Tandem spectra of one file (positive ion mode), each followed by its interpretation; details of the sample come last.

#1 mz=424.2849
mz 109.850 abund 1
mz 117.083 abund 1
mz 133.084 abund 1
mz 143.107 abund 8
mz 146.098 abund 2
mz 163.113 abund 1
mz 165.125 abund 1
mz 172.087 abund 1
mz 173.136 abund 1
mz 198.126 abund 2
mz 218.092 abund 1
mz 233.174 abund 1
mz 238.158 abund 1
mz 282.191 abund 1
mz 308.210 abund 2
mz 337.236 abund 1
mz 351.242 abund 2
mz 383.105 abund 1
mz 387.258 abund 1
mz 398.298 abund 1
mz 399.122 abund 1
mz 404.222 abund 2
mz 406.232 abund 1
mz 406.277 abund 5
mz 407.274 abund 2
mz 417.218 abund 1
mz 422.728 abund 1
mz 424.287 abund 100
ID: Ion formula probably C27H38NO3+. Retention 248 s.

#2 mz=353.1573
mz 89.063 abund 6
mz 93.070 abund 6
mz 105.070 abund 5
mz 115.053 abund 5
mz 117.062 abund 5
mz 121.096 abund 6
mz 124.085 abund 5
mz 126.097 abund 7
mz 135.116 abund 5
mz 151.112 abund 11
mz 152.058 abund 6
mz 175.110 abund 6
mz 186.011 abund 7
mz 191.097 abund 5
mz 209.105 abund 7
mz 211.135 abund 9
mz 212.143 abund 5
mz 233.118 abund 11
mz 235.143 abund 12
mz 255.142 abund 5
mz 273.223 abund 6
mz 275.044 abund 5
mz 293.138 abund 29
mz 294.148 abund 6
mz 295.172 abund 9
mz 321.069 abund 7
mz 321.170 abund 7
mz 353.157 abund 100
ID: Fragment formulas: 293.138 C16H21O5+, 233.118 C14H17O3+, 175.110 C10H16NaO+, 151.112 C10H15O+. Ion formula probably C16H26NaO7+. Retention 249 s.

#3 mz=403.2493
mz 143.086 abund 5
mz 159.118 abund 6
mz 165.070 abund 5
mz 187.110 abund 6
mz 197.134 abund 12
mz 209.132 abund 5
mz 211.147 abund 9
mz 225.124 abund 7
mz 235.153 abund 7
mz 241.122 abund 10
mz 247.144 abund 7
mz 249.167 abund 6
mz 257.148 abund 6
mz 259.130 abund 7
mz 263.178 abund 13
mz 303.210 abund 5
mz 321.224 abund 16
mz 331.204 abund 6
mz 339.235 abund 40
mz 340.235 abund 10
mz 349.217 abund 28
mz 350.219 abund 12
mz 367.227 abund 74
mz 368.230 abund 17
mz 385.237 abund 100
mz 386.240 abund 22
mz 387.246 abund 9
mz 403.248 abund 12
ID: Losses from the precursor: 3 H2O to 349.217. Likely Dehydrocholic acid, CC(CCC(=O)O)C1CCC2C3C(=O)CC4CC(=O)CCC4(C)C3CC(=O)C12C or a close isomer (C24H34O5, [M+H]+). Class: Steroids and steroid derivatives. This scan alone may not settle the call. (p = 0.75). Retention 250 s.
Chance of each structure for C24H34O5 [M+H]+: Dehydrocholic acid, CC(CCC(=O)O)C1CCC2C3C(=O)CC4CC(=O)CCC4(C)C3CC(=O)C12C 40%; CC(CCC(=O)O)C1CCC2C3CC(=O)C4CC(=O)CCC4(C)C3CC(=O)C12C 17%; 3,12,15-Trioxo-5beta-cholan-24-oic Acid, CC(CCC(=O)O)C1CC(=O)C2C3CCC4CC(=O)CCC4(C)C3CC(=O)C12C 5%; 1,3,7-Trioxo-5beta-cholan-24-oic Acid, CC(CCC(=O)O)C1CCC2C3C(=O)CC4CC(=O)CC(=O)C4(C)C3CCC12C 4%; not listed 34%

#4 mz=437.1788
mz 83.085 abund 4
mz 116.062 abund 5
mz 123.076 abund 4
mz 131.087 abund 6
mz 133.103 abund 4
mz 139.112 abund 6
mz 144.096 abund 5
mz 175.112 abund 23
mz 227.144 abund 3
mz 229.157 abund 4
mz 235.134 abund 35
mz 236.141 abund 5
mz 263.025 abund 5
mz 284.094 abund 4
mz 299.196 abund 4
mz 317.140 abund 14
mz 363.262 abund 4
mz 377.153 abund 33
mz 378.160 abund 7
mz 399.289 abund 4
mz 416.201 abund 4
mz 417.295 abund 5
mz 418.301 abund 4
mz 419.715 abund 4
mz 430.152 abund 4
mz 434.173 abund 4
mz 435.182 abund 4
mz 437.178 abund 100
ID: Assigned ions: 235.134 C14H19O3+, 175.112 C12H15O+. Ion formula C20H30NaO9+; adduct and structure open. Retention 250 s.

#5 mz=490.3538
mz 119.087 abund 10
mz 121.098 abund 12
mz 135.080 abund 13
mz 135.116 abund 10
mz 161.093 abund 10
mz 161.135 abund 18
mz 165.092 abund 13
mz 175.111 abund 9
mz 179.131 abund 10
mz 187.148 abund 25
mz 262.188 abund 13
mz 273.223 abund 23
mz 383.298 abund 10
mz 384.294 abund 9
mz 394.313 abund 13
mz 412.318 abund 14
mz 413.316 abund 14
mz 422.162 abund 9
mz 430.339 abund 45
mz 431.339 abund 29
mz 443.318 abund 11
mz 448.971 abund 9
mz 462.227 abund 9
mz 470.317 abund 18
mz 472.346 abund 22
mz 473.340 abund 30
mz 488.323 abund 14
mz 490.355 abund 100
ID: Ion formula probably C29H48NO5+. Retention 251 s.

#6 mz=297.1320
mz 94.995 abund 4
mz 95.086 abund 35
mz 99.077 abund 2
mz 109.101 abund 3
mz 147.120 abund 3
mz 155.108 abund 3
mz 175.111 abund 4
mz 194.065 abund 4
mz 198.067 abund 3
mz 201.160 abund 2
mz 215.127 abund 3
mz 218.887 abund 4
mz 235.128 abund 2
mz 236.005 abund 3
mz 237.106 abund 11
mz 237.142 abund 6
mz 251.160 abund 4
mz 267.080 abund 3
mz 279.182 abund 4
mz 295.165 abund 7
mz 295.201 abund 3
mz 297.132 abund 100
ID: Ion formula C13H22NaO6+; adduct and structure open. This scan alone may not settle the call. Retention 252 s.

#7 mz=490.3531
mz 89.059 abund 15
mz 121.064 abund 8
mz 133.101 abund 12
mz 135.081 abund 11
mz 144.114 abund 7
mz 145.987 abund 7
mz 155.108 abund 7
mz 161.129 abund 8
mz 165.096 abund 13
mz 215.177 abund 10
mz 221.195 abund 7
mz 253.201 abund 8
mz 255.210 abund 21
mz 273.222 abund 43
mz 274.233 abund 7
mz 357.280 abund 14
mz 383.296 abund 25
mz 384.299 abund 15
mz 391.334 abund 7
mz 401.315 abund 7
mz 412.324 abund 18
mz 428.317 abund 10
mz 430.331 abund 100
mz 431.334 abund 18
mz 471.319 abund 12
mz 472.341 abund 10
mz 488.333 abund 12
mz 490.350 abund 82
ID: Losses from the precursor: C2H4O2 to 430.331. Candidate ion formulas, none certain: C29H48NO5+, score 0.94. Under C29H48NO5+: assigned ions: 430.331 C27H44NO3+, 383.296 C26H39O2+, 357.280 C24H37O2+, 273.222 C19H29O+. Retention 253 s.

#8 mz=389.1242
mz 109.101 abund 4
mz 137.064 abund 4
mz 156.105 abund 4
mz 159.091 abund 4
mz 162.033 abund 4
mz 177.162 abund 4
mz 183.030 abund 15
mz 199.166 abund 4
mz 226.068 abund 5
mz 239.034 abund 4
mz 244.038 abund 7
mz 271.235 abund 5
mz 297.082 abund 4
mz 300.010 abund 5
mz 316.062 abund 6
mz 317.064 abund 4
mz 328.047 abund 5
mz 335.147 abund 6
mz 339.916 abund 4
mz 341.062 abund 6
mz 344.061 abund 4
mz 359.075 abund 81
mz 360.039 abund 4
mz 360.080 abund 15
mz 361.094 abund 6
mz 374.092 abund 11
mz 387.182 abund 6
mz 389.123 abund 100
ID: C20H21O8+; most likely C20H20O8 as [M+H]+. No structure assigned. Retention 253 s.

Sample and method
Organism or sample type: Homo sapiens
Acquired on: maXis impact HD
Extract: 90% ethanol-water
Method: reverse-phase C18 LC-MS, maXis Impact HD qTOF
Material: stool (fecal swab)
Project: American Gut Phase 1 - Metabolomics
Repository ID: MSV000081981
